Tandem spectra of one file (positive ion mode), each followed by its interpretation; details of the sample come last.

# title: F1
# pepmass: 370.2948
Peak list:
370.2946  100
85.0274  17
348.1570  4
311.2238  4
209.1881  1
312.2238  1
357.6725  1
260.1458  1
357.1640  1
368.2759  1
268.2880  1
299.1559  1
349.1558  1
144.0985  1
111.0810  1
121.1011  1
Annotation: Ion formula probably C21H40NO4+. This scan alone may not settle the call. Retention 450 s.
Assigned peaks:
  m/z 85.0274 C4H5O2+
  m/z 209.1881 C14H25O+
  m/z 370.2946 C21H40NO4+ (precursor)

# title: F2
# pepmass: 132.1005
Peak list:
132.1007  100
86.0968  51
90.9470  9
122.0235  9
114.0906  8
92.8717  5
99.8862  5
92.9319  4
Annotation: Likely formula C6H13NO2 ([M+H]+, ion C6H14NO2+). Class: Carboxylic acids and derivatives. Retention 450 s.
Chance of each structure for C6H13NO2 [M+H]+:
  16% Isoleucine, CCC(C)C(N)C(=O)O
  5% Leucine, CC(C)CC(N)C(=O)O
  79% something else
Assigned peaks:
  m/z 86.0968 C5H12N+ (CH2O2 lost)
  m/z 114.0906 C6H12NO+ (H2O lost)
  m/z 132.1007 C6H14NO2+ (precursor)

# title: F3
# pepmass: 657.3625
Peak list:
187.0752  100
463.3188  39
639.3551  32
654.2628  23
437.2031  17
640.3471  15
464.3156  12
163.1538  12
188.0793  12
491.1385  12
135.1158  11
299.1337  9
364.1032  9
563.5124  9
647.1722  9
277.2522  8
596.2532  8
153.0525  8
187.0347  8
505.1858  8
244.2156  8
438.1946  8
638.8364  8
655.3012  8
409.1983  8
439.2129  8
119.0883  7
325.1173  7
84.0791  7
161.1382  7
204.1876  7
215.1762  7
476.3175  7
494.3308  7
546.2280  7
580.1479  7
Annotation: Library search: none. Formula: undetermined. Fragments with one fitting formula: 163.1538 C6H19N4O+, 161.1382 C6H17N4O+, 135.1158 C10H15+, 84.0791 C5H10N+. Retention 451 s.

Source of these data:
Sample origin: Mus musculus
Instrument: maXis
Run details: health: autism spectrum disorder model
Dataset: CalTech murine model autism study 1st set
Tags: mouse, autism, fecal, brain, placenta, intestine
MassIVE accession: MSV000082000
